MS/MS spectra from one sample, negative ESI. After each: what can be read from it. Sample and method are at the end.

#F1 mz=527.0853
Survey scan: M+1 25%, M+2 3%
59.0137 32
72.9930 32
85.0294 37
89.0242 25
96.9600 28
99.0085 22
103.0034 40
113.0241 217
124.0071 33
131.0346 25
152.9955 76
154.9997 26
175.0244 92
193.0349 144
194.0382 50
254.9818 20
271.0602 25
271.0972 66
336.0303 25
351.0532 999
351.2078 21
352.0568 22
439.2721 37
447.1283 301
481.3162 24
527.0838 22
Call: C22H23O13S-; most likely C22H24O13S as [M-H]-. No structure assigned. Confidence 0.89. Observed at 3.7 min. Collision energy 30.
Assigned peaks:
  527.0838 C22H23O13S- precursor
  447.1283 C22H23O10- (SO3 lost)
  351.0532 C16H15O7S- (C6H8O6 lost)
  271.0972 C16H15O4-
  193.0349 C6H9O7-
  175.0244 C6H7O6-
  113.0241 C5H5O3-
  103.0034 C3H3O4-

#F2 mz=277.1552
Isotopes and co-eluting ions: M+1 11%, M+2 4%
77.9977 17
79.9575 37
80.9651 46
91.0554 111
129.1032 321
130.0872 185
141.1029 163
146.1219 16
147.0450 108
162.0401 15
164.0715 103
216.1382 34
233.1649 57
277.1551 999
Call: C15H21N2O3-; most likely C15H22N2O3 as [M-H]-. No structure assigned. Likely class: Carboxylic acids and derivatives. A better scan would help confirm this. Confidence 0.92. Observed at 3.6 min. Collision energy 30.
Structure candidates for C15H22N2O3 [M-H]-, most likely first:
  H-Leu-Phe-OH, CC(C)CC(N)C(=O)NC(Cc1ccccc1)C(=O)O 0.08
  H-Ile-Phe, CCC(C)C(N)C(=O)NC(Cc1ccccc1)C(=O)O 0.04
  something else 0.88
Assigned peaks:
  277.1551 C15H21N2O3- precursor
  233.1649 C14H21N2O- (CO2 lost)
  216.1382 C14H18NO- (CH3NO2 lost)
  164.0715 C9H10NO2- (C6H11NO lost)
  147.0450 C9H7O2- (C6H14N2O lost)
  141.1029 C7H13N2O- (C8H8O2 lost)
  130.0872 C6H12NO2- (C9H9NO lost)
  129.1032 C6H13N2O- (C9H8O2 lost)
  91.0554 C7H7- (C8H14N2O3 lost)
  77.9977 C4NO- (C11H21NO2 lost)

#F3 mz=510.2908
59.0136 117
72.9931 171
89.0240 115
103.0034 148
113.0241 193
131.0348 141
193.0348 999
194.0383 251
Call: Ion formula probably C23H44NO11-. Confidence 0.51. Observed at 4.4 min. Collision energy 30.
Assigned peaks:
  193.0348 C6H9O7-
  131.0348 C5H7O4-
  113.0241 C5H5O3-
  103.0034 C3H3O4-
  89.0240 C3H5O3-
  72.9931 C2HO3-
  59.0136 C2H3O2-

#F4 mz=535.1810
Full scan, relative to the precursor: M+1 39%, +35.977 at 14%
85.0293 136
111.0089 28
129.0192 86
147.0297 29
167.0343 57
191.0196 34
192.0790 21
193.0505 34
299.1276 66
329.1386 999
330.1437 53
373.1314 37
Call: C26H31O12-; most likely C26H32O12 as [M-H]-. No structure assigned. Confidence 0.84. Observed at 3.6 min. Collision energy 30.
Assigned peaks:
  329.1386 C19H21O5-
  299.1276 C18H19O4-
  167.0343 C8H7O4-
  129.0192 C5H5O4-
  85.0293 C4H5O2-

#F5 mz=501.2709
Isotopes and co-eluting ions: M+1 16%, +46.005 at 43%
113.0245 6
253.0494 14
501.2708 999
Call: Ion formula probably C25H41O10-. Another ion of the same compound would help confirm this. Confidence 0.57. Observed at 3.8 min. Collision energy 30.
Assigned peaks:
  501.2708 C25H41O10- precursor
  253.0494 C15H9O4-
  113.0245 C5H5O3-

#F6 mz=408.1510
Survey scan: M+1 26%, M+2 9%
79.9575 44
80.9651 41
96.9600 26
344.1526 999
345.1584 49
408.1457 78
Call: Ranked ion formulas (unconfirmed): C17H30NO6S2- (74% of fragment height). Observed at 3.6 min. Collision energy 30.

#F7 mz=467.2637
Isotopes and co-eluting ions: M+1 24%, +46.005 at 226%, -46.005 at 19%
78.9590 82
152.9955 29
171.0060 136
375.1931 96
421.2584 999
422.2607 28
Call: Ion formula probably C25H39O8-. Another ion of the same compound would help confirm this. Confidence 0.80. Observed at 4.4 min. Collision energy 30.
Assigned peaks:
  421.2584 C24H37O6- (CH2O2 lost)

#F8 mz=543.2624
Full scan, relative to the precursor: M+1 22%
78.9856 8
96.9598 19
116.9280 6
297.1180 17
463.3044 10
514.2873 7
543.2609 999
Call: C27H43O9S-; most likely C27H44O9S as [M-H]-. No structure assigned. A better scan would help confirm this. Confidence 0.72. Observed at 4.5 min. Collision energy 30.
Assigned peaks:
  543.2609 C27H43O9S- precursor
  463.3044 C27H43O6- (SO3 lost)
  297.1180 C11H21O9-
  96.9598 HO4S-
  78.9856 CH3O2S-

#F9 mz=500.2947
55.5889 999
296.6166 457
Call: Ion formula probably C26H44NO6S-. What was isolated is the M+2 isotope of that ion. Observed at 4.2 min. Collision energy 30.

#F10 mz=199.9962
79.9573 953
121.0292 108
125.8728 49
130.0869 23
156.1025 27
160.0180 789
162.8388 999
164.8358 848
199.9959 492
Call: Likely inorganic or metal-containing ion. A better scan would help confirm this. Confidence 0.78. Observed at 4.2 min. Collision energy 30.

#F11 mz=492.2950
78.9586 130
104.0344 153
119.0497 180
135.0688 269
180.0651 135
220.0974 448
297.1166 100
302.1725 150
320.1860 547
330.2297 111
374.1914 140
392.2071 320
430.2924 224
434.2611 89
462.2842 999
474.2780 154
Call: Ion formula probably C27H42NO7-. Confidence 0.66. The spectrum may be mixed. Observed at 4.2 min. Collision energy 30.
Assigned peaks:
  462.2842 C26H40NO6- (CH2O lost)
  392.2071 C21H30NO6- (C6H12O lost)
  320.1860 C18H26NO4- (C9H16O3 lost)
  220.0974 C12H14NO3-
  135.0688 C8H9NO-•
  119.0497 C8H7O-
  104.0344 C3H6NO3-

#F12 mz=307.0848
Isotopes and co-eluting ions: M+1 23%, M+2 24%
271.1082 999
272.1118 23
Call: The ion is C12H19O7S-. A better scan would help confirm this. Much of the strong signal is not assigned to this ion. Observed at 3.8 min. Collision energy 30.

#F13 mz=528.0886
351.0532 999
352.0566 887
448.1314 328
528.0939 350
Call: The ion is C22H23O13S-. What was isolated is the M+1 isotope of that ion. The spectrum may be mixed. Observed at 3.7 min. Collision energy 30.

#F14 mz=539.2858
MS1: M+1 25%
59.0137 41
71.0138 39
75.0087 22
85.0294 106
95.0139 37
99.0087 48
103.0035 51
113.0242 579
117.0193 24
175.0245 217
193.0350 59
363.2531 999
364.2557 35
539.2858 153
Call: Ion formula probably C28H43O10-. Confidence 0.89. Observed at 4.2 min. Collision energy 30.
Assigned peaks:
  539.2858 C28H43O10- precursor
  363.2531 C22H35O4- (C6H8O6 lost)
  193.0350 C6H9O7-
  175.0245 C6H7O6-
  113.0242 C5H5O3-
  103.0035 C3H3O4-
  99.0087 C4H3O3-
  85.0294 C4H5O2-
  59.0137 C2H3O2-

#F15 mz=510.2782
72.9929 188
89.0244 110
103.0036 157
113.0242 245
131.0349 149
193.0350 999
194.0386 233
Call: No confident match or formula. The spectrum may be mixed. Observed at 4.4 min. Collision energy 30.

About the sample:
Organism: Mus musculus
MS platform: Thermo Orbitrap Exploris 120
Preparation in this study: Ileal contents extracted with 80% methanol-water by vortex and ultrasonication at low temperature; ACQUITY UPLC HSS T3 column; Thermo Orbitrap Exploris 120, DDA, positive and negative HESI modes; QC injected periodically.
Strain: C57BL/6J
Treatment: sodium fluoride (gavage)
Time: 8 weeks
Dose: 12 mg/kg
Material: ileal contents
Extract: 80% methanol-water
Study: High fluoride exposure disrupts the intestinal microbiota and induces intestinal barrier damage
